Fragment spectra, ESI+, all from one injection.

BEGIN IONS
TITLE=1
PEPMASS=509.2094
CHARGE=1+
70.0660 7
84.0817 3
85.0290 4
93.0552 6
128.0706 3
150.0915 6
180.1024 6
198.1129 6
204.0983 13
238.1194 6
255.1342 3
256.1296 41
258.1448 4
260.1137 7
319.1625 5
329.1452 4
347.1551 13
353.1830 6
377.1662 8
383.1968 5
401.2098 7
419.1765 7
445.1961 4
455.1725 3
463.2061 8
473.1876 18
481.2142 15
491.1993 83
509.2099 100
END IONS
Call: Low-mass fragments fit 150.0915 C9H12NO+, 93.0552 C3H9O3+. It comes off at 100 s.

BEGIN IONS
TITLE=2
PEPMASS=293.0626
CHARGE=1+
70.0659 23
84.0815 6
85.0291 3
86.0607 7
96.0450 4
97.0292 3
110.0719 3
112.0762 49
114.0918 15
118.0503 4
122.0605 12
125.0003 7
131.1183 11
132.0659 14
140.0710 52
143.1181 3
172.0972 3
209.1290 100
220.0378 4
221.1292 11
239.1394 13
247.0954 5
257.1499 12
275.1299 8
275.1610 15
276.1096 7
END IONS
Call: Low-mass fragments fit 132.0659 C5H10NO3+, 86.0607 C4H8NO+, 84.0815 C5H10N+, 70.0659 C4H8N+. It comes off at 100 s.

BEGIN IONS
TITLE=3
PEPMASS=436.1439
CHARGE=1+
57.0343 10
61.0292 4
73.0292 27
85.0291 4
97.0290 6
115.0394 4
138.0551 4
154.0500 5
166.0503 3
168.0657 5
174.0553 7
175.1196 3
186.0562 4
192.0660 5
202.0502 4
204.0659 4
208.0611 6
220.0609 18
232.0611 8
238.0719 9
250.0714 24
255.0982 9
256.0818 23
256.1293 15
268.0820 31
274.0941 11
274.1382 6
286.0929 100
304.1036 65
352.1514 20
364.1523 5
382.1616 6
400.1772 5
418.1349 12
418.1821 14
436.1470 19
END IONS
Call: Ion formula probably C17H26NO12+. (p = 0.58). It comes off at 100 s.
Peaks:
  57.0343 = C3H5O+
  61.0292 = C2H5O2+
  73.0292 = C3H5O2+
  85.0291 = C4H5O2+
  97.0290 = C5H5O2+
  154.0500 = C7H8NO3+
  168.0657 = C8H10NO3+
  174.0553 = C10H8NO2+
  186.0562 = C11H8NO2+
  192.0660 = C10H10NO3+
  202.0502 = C11H8NO3+
  208.0611 = C10H10NO4+
  220.0609 = C11H10NO4+
  232.0611 = C12H10NO4+
  238.0719 = C11H12NO5+
  256.0818 = C11H14NO6+
  268.0820 = C12H14NO6+
  274.0941 = C11H16NO7+
  286.0929 = C12H16NO7+
  304.1036 = C12H18NO8+
  418.1349 = C17H24NO11+ loss of H2O
  436.1470 = C17H26NO12+ (precursor)

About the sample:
Source given for the study: cereal vinegar sediment (food)
MS platform: Q Exactive HF-X
Preparation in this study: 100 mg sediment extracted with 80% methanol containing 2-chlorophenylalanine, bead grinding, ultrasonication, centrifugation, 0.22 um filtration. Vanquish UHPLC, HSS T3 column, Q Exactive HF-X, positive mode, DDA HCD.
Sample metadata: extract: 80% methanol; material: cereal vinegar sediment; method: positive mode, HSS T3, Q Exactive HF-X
Study: LC-MS raw data for cereal vinegar sediments
